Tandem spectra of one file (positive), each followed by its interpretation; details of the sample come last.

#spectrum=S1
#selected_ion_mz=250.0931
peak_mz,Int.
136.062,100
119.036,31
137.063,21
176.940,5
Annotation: Ion formula probably C10H12N5O3+. This scan alone may not settle the call. RT 1.1 min.
Peaks: m/z 119.036 C7H5NO+•; m/z 136.062 C5H6N5+

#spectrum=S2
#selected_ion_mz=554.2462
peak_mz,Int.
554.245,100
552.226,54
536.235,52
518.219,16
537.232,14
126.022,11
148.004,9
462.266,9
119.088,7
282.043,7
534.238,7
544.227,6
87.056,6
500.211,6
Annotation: Precursor loses H2O to 536.235, HF to 534.238, 3 H2O to 500.211. By mass alone: 87.056 C3H7N2O+. No confident formula. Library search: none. RT 4.4 min.

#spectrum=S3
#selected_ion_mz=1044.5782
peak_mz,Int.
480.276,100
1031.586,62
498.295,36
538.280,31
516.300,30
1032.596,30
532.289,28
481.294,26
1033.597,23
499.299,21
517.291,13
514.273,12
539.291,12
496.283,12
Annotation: Ion formula probably C52H90N3O14S2+. Likely class: Steroids and steroid derivatives. This ion alone may not settle the call. RT 4.3 min.

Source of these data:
Species: Mus musculus
Acquired on: maXis
Preparation in this study: Frozen tissue extracted with methanol-water (7:3), sulfadimethoxine internal standard; reverse phase C18 LC, ESI positive, maXis Impact HD QTOF.
Material: gall bladder
Extract: methanol-water (7:3)
Health: healthy
Background: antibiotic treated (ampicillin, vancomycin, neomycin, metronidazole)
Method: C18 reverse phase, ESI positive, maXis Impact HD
Treatment: gavage of phenylalanocholic, leucocholic and tyrosocholic acid mix
Study: Antibiotic Mice All Tissue
